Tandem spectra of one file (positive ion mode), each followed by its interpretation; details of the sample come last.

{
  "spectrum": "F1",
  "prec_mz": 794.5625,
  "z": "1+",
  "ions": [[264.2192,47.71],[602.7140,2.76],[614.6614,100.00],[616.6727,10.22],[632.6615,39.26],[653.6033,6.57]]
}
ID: Best ion formula, uncertain: C45H81NO8P+. A better scan would help confirm this. Some main peaks are unassigned, so the spectrum may be mixed. Observed at 57.6 min.

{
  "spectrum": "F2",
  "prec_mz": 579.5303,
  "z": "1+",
  "ions": [[95.0853,100.00,"C7H11+"],[97.1010,31.03,"C7H13+"],[109.1009,58.54,"C8H13+"],[111.1166,9.75,"C8H15+"],[123.1165,25.61,"C9H15+"],[137.1321,9.86,"C10H17+"],[151.1478,3.78],[239.2355,2.40],[579.5330,5.74,"precursor"]]
}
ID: Best ion formula, uncertain: C37H71O4+. Observed at 58.0 min.

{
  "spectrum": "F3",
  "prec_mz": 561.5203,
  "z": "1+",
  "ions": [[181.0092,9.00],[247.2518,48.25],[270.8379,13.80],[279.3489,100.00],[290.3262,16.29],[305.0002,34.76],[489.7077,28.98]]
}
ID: Best ion formula, uncertain: C37H69O3+. A better scan would help confirm this. Some main peaks are unassigned, so the spectrum may be mixed. Observed at 57.4 min.

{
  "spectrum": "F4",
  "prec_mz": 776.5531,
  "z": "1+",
  "ions": [[294.2354,2.95],[385.3225,31.57],[392.2591,100.00,"C26H34NO2+"],[758.6121,16.64]]
}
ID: Likely the lipid PE 40:5 (C45H80NO8P, [M+H-H2O]+). A better scan would help confirm this. Confidence 0.74. Observed at 57.5 min.

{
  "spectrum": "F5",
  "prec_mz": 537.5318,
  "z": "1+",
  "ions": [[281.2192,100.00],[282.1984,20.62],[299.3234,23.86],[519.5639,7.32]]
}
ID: Composition C34H69N2O2+; not identified further. A better scan would help confirm this. Some main peaks are unassigned, so the spectrum may be mixed. Observed at 57.1 min.

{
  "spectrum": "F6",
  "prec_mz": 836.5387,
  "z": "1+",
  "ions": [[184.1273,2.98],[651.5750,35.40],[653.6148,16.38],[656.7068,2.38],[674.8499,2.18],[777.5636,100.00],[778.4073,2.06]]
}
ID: Best ion formula, uncertain: C46H79NO10P+. A better scan would help confirm this. Observed at 57.7 min.

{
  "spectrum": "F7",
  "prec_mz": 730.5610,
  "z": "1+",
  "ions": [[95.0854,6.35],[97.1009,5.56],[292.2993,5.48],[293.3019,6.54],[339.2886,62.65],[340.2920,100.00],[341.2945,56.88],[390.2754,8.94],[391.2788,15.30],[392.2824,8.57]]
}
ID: By mass alone: 97.1009 C7H13+, 95.0854 C7H11+. Observed at 57.7 min.

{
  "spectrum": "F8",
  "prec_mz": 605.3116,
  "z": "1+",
  "ions": [[149.0122,59.19,"CH11O4P2+"],[265.2285,100.00],[271.1960,25.71],[304.9790,21.95],[315.2760,17.04],[353.0427,29.16],[494.5816,37.75]]
}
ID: [M+H]+ of C33H50O6P2, probably Bis (2,4-di-tert-butylphenyl) pentaerythritol diphosphite, CC(C)(C)c1ccc(OP2OCC3(CO2)COP(Oc2ccc(C(C)(C)C)cc2C(C)(C)C)OC3)c(C(C)(C)C)c1. Likely class: Benzene and substituted derivatives. A better scan would help confirm this. Confidence 0.73. Observed at 57.2 min.
Candidates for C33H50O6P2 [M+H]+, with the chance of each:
Bis (2,4-di-tert-butylphenyl) pentaerythritol diphosphite, CC(C)(C)c1ccc(OP2OCC3(CO2)COP(Oc2ccc(C(C)(C)C)cc2C(C)(C)C)OC3)c(C(C)(C)C)c1: 73%
not listed: 27%

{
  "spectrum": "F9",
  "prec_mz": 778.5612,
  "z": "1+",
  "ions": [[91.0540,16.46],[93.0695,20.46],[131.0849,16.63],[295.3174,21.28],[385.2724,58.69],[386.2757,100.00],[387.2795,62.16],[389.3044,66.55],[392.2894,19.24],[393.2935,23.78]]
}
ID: By mass alone: 131.0849 C10H11+, 93.0695 C7H9+, 91.0540 C7H7+. Often a marker: 91.0540 (benzyl or tropylium); isomers are possible. Observed at 57.2 min.

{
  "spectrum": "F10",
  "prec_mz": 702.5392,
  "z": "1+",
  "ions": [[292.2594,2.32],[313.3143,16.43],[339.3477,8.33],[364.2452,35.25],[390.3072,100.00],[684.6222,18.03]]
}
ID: Composition C39H77NO7P+; not identified further. A better scan would help confirm this. Observed at 57.1 min.

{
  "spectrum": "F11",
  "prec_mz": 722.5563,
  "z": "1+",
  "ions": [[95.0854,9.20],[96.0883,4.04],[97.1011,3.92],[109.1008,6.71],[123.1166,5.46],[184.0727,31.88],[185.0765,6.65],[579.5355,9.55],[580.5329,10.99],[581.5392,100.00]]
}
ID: Mass differences fit C2H8NO4P to 581.5392. By mass alone: 123.1166 C9H15+, 109.1008 C8H13+, 95.0854 C7H11+. Observed at 58.0 min.

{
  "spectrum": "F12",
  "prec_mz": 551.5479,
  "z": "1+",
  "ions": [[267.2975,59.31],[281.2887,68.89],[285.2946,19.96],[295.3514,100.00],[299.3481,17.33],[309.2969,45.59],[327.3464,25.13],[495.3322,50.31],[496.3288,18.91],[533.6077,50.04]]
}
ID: Composition C35H71N2O2+; not identified further. A better scan would help confirm this. Observed at 58.1 min.

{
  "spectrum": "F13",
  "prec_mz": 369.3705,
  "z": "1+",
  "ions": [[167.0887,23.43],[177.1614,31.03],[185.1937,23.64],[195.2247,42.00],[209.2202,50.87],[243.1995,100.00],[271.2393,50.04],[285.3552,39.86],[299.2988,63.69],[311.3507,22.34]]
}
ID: Best ion formula, uncertain: C24H49O2+. A better scan would help confirm this. Some main peaks are unassigned, so the spectrum may be mixed. Observed at 57.7 min.

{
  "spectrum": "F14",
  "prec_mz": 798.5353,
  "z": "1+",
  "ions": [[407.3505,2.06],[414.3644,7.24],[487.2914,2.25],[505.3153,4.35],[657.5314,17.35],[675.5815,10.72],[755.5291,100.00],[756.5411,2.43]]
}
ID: Composition C45H78NNaO7P+; not identified further. A better scan would help confirm this. Observed at 57.3 min.

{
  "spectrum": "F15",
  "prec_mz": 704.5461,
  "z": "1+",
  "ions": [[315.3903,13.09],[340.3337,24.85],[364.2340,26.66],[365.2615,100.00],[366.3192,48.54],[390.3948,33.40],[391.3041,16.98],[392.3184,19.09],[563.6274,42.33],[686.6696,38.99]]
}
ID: Best ion formula, uncertain: C39H77NO7P+. What was isolated is the M+2 isotope of that ion. Observed at 57.3 min.

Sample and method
Species: Mus musculus
Acquired on: LTQ Orbitrap Velos
Preparation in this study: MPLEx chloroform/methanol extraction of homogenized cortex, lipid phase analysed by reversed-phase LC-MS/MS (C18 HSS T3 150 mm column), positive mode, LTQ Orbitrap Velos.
Extract: MPLEx chloroform/methanol, lipid phase
Treatment: wild-type West Nile virus
Strain: C57BL/6J
Time: 4 days
Method: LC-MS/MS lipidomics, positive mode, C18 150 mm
Material: brain cortex
Data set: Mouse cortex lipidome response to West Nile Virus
Keywords: omics, lipidomics, WNV
